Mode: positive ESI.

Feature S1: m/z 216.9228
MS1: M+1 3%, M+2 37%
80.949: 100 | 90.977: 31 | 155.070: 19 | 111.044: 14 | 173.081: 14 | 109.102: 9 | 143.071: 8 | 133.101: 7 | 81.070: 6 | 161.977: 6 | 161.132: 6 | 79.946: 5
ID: Reads as salt cluster ion (C2H2O4ClNa4+). It comes off at 1106 s. Collision energy 25.

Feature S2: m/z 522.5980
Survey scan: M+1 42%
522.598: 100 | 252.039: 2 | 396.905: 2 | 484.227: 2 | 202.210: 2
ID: Tentative composition C36H76N+. It comes off at 1106 s. Collision energy 25.

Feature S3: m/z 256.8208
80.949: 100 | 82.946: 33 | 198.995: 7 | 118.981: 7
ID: Reads as inorganic or metal-containing ion. A better scan would help confirm this. It comes off at 1106 s. Collision energy 25.

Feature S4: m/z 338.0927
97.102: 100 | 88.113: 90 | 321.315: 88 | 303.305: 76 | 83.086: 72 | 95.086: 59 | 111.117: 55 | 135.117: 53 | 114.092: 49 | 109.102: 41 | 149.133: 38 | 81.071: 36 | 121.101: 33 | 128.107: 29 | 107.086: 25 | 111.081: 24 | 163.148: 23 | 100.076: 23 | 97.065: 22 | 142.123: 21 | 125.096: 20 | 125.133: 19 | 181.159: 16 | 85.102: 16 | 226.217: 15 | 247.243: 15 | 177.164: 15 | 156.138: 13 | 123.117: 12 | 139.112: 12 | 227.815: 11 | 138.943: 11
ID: Low-mass fragments fit 142.123 C8H16NO+, 139.112 C9H15O+, 125.133 C9H17+, 123.117 C9H15+, 121.101 C9H13+, 114.092 C6H12NO+, 111.117 C8H15+, 111.081 C7H11O+, 109.102 C8H13+, 107.086 C8H11+, 100.076 C5H10NO+, 97.102 C7H13+, 97.065 C6H9O+, 95.086 C7H11+, 88.113 C5H14N+, 85.102 C6H13+, 83.086 C6H11+, 81.071 C6H9+. No confident formula. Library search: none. The spectrum may be mixed. It comes off at 1106 s. Collision energy 25.

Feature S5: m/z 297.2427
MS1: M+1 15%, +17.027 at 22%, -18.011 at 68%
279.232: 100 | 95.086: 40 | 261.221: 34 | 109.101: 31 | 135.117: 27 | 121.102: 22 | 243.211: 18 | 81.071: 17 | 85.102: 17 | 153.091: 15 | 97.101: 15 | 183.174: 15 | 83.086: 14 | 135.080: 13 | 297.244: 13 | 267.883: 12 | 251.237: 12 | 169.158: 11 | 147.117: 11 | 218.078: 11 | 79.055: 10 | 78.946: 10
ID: The ion is C18H33O3+. It comes off at 1107 s. Collision energy 25.

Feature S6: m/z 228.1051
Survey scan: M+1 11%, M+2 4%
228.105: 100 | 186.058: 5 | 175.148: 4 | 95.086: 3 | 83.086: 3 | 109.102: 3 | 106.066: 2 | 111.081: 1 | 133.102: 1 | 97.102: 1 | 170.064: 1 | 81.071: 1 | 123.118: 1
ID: Losses from the precursor: C3H6 to 186.058. Low-mass fragments fit 133.102 C10H13+, 111.081 C7H11O+, 109.102 C8H13+, 106.066 C7H8N+, 97.102 C7H13+, 95.086 C7H11+, 83.086 C6H11+, 81.071 C6H9+. No confident formula. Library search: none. It comes off at 1108 s. Collision energy 25.

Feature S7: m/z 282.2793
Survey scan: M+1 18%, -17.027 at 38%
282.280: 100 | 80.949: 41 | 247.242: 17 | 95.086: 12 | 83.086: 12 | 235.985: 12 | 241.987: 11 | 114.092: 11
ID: The ion is C18H36NO+. A better scan would help confirm this. It comes off at 1108 s. Collision energy 25.

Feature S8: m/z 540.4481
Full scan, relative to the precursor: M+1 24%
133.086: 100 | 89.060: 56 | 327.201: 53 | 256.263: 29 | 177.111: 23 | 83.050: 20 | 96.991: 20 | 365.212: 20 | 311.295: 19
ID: [M+NH4]+ of C28H58O8; a weak lead is CCCCCCCCCCCCCCOCCOCCOCCOCCOCCOCCOCCO or something close to it. It comes off at 1108 s. Collision energy 25.
Peaks:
- 83.050 C5H7O+
Candidates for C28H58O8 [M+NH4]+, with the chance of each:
- 57% CCCCCCCCCCCCCCOCCOCCOCCOCCOCCOCCOCCO
- 43% other

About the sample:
Source: Homo sapiens
Mass spectrometer: Thermo Q Exactive Orbitrap
Sample metadata: method: positive ion mode; extract: methanol-chloroform lipid extraction; genotype: STBD1 knockdown (shSTBD1); material: renal cancer cells; medium: DMEM with 10% fetal bovine serum; strain: RCC4
Data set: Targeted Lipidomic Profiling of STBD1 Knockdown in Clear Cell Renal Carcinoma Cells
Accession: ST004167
